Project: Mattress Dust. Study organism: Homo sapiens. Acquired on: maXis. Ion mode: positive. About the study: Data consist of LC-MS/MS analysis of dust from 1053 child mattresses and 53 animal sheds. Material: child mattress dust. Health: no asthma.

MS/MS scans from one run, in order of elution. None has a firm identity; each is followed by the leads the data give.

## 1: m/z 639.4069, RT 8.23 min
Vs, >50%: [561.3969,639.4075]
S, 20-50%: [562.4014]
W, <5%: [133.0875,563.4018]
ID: Ion formula probably C33H60NaO10+. Another ion of the same compound would help confirm this.

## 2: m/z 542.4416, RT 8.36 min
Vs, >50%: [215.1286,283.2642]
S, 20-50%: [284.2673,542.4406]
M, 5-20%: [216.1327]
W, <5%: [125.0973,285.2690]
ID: Fragments: 283.2642 C18H35O2+, 215.1286 C11H19O4+, 125.0973 C8H13O+. Ion formula probably C31H60NO6+. Confidence 0.67.
Structure candidates for C31H60NO6 [M]+, most likely first: CCCCCCCCCCCCCCCC(=O)OCC[N+](C)(C)CCOC(=O)CCCCCCCC(=O)O (in silico) 0.15; something else 0.85

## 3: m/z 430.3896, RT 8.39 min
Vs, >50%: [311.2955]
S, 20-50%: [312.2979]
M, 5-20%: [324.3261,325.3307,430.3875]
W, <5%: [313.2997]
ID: Fragment formulas: 324.3261 C21H42NO+, 311.2955 C20H39O2+. Tentatively bis(2-hydroxyethyl)-methyl-(2-octadecanoyloxyethyl)azanium, CCCCCCCCCCCCCCCCCC(=O)OCC[N+](C)(CCO)CCO or a related isomer (C25H52NO4, [M]+). Confidence 0.60.
Structure candidates, most likely first: bis(2-hydroxyethyl)-methyl-(2-octadecanoyloxyethyl)azanium, CCCCCCCCCCCCCCCCCC(=O)OCC[N+](C)(CCO)CCO as [M]+ 0.60; 2-(2-prop-2-enoxyethoxy)ethyl octadecanoate, C=CCOCCOCCOC(=O)CCCCCCCCCCCCCCCCC as [M+NH4]+ 0.04; 2-[2-[2-(methylamino)ethoxy]ethoxy]ethyl octadecanoate, CCCCCCCCCCCCCCCCCC(=O)OCCOCCOCCNC as [M+H]+ 0.03; something else 0.33

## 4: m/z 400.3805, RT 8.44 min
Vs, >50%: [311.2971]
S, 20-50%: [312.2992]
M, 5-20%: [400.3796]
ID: Tentatively 2-hydroxyethyl-dimethyl-(2-octadecanoyloxyethyl)azanium, CCCCCCCCCCCCCCCCCC(=O)OCC[N+](C)(C)CCO or a related isomer (C24H50NO3, [M]+). Confidence 0.59.
Structure candidates for C24H50NO3 [M]+, most likely first: 2-hydroxyethyl-dimethyl-(2-octadecanoyloxyethyl)azanium, CCCCCCCCCCCCCCCCCC(=O)OCC[N+](C)(C)CCO 0.59; something else 0.41

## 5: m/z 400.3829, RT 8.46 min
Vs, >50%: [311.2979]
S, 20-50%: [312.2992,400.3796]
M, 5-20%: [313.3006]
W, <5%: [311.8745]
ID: Tentatively 2-hydroxyethyl-dimethyl-(2-octadecanoyloxyethyl)azanium, CCCCCCCCCCCCCCCCCC(=O)OCC[N+](C)(C)CCO or a related isomer (C24H50NO3, [M]+). Confidence 0.59.
Structure candidates for C24H50NO3 [M]+, most likely first: 2-hydroxyethyl-dimethyl-(2-octadecanoyloxyethyl)azanium, CCCCCCCCCCCCCCCCCC(=O)OCC[N+](C)(C)CCO 0.59; something else 0.41

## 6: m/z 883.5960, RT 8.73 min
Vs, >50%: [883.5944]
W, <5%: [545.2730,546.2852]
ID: Ion formula probably C43H88NaO16+. Another ion of the same compound would help confirm this.

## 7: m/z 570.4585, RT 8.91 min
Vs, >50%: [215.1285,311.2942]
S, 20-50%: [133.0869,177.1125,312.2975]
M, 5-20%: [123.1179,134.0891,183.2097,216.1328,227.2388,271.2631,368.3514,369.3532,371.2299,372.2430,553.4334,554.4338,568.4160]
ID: Neutral losses: NH3 to 553.4334. Ion C29H64NO9+, likely [M+NH4]+ of C29H60O9; structure open. Likely class: Organooxygen compounds. A better scan would help confirm this. Confidence 0.93.
Structure candidates for C29H60O9 [M+NH4]+, most likely first: CCCCCCCCCCCCCOCCOCCOCCOCCOCCOCCOCCOCCO 0.25; CC(C)CCCCCCCCCCOCCOCCOCCOCCOCCOCCOCCOCCO 0.09; something else 0.66

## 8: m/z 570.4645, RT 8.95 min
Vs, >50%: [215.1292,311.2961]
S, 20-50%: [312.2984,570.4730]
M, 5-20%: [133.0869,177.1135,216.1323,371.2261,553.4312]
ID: Ion C29H64NO9+, likely [M+NH4]+ of C29H60O9; structure open. Likely class: Organooxygen compounds. A better scan would help confirm this. Confidence 0.90.
Structure candidates for C29H60O9 [M+NH4]+, most likely first: CCCCCCCCCCCCCOCCOCCOCCOCCOCCOCCOCCOCCO 0.23; CC(C)CCCCCCCCCCOCCOCCOCCOCCOCCOCCOCCOCCO 0.08; something else 0.69

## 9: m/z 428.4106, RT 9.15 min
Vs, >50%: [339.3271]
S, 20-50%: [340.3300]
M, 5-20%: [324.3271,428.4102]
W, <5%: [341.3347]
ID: Fragments: 339.3271 C22H43O2+, 324.3271 C21H42NO+. Ion C26H54NO3+, likely [M]+ of C26H54NO3; structure open. Confidence 0.80.
Structure candidates for C26H54NO3 [M]+, most likely first: CCCCCCCCCCCCCCCCCCCC(=O)OCC[N+](C)(C)CCO (in silico) 0.17; something else 0.83

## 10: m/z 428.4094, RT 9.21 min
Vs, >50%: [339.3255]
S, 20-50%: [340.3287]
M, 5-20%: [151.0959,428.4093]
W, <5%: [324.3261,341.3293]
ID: Ion C26H54NO3+, likely [M]+ of C26H54NO3; structure open. Confidence 0.80.
Structure candidates for C26H54NO3 [M]+, most likely first: CCCCCCCCCCCCCCCCCCCC(=O)OCC[N+](C)(C)CCO (in silico) 0.17; something else 0.83

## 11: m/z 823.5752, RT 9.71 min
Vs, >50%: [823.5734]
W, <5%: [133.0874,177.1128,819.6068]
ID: Ion C41H84NaO14+, likely [M+Na]+ of C41H84O14; structure open. Likely class: Organooxygen compounds. Another ion of the same compound would help confirm this. Confidence 0.83.

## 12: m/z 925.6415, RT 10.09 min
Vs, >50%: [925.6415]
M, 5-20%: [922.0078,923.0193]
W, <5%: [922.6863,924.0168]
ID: Ion formula probably C46H94NaO16+. Another ion of the same compound would help confirm this.

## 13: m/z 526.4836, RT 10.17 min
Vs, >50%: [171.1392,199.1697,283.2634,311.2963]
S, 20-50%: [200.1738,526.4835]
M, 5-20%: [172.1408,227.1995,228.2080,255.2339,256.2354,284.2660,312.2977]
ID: Ion formula probably C32H64NO4+. Confidence 0.79.

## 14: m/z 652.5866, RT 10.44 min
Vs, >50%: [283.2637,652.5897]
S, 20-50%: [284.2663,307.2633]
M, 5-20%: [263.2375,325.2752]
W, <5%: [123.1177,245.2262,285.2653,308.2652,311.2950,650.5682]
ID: Ion C40H78NO5+, likely [M+NH4]+ of C40H74O5; structure open. Confidence 0.74.
Structure candidates for C40H74O5 [M+NH4]+, most likely first: CCCCCC=CCC=CCCCCCCCC(=O)OCCOCCOC(=O)CCCCCCCCCCCCCCCCC (in silico) 0.16; something else 0.84

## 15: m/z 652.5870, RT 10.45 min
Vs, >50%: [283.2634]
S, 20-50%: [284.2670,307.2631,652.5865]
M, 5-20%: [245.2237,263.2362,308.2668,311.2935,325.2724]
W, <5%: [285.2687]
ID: Fragments: 307.2631 C20H35O2+, 283.2634 C18H35O2+. Ion C40H78NO5+, likely [M+NH4]+ of C40H74O5; structure open. Confidence 0.74.
Structure candidates for C40H74O5 [M+NH4]+, most likely first: CCCCCC=CCC=CCCCCCCCC(=O)OCCOCCOC(=O)CCCCCCCCCCCCCCCCC (in silico) 0.16; something else 0.84

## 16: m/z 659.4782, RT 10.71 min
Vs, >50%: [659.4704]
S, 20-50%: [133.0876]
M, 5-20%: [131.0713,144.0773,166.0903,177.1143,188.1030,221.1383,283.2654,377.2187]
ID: Ion C34H68NaO10+, likely [M+Na]+ of C34H68O10; structure open. Another ion of the same compound would help confirm this. Confidence 0.73.

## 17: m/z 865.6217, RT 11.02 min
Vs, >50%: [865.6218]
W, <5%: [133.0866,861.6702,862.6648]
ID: Ion formula probably C44H90NaO14+. Another ion of the same compound would help confirm this.

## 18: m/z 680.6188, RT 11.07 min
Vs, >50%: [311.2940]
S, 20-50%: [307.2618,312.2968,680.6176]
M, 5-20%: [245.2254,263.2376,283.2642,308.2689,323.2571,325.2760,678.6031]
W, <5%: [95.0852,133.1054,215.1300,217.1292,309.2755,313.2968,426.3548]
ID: Formula candidates: C42H82NO5+, score 0.66. Assuming C42H82NO5+: main product ions: 323.2571 C20H35O3+, 311.2940 C20H39O2+, 307.2618 C20H35O2+, 283.2642 C18H35O2+.

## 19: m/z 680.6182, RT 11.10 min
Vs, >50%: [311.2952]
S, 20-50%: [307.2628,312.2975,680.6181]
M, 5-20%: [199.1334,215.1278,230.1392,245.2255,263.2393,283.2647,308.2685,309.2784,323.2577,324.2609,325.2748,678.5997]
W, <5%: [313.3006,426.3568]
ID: Formula candidates: C42H82NO5+, score 0.77.

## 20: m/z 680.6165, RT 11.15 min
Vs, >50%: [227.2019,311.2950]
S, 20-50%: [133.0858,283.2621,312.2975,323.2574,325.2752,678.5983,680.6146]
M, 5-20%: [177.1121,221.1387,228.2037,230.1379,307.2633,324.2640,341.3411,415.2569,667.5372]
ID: Ion formula probably C42H82NO5+.

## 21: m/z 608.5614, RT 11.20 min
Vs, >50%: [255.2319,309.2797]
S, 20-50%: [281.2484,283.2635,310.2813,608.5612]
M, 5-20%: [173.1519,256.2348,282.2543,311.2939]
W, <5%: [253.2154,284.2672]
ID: Ion formula probably C38H74NO4+. Confidence 0.76.
Structure candidates for C38H74NO4 [M]+, most likely first: CCCCCCCCC=CCCCCCCCC(=O)OCC[N+](C)(C)CCOC(=O)CCCCCCCCCCCCC (in silico) 0.20; something else 0.80

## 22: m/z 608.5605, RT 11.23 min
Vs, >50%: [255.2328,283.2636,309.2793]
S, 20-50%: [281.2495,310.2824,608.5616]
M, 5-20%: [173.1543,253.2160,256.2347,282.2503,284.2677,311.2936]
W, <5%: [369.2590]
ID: Main product ions: 309.2793 C20H37O2+, 283.2636 C18H35O2+, 281.2495 C18H33O2+, 255.2328 C16H31O2+. Ion formula probably C38H74NO4+. Confidence 0.76.
Structure candidates for C38H74NO4 [M]+, most likely first: CCCCCCCCC=CCCCCCCCC(=O)OCC[N+](C)(C)CCOC(=O)CCCCCCCCCCCCC (in silico) 0.20; something else 0.80

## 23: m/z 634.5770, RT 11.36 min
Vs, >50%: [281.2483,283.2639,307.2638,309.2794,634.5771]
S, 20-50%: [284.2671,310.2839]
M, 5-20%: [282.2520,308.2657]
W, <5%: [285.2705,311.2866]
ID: Fragments: 309.2794 C20H37O2+, 307.2638 C20H35O2+, 283.2639 C18H35O2+, 281.2483 C18H33O2+. Ion formula probably C40H76NO4+. Confidence 0.80.

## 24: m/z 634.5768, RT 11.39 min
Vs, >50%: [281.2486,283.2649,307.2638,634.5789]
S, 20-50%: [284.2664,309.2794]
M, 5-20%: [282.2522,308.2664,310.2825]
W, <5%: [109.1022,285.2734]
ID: Ion C40H76NO4+, likely [M]+ of C40H76NO4; structure open. Confidence 0.80.
Structure candidates for C40H76NO4 [M]+, most likely first: CCCCCC=CCC=CCCCCCCCC(=O)OCC[N+](C)(C)CCOC(=O)CCCCCCCCCCCCCCC (in silico) 0.20; something else 0.80

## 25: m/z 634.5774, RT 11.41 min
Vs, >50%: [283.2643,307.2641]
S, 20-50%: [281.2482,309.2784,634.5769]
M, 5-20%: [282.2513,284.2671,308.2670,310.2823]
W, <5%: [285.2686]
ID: Main product ions: 307.2641 C20H35O2+, 283.2643 C18H35O2+. Ion C40H76NO4+, likely [M]+ of C40H76NO4; structure open. Confidence 0.80.
Structure candidates for C40H76NO4 [M]+, most likely first: CCCCCC=CCC=CCCCCCCCC(=O)OCC[N+](C)(C)CCOC(=O)CCCCCCCCCCCCCCC (in silico) 0.20; something else 0.80
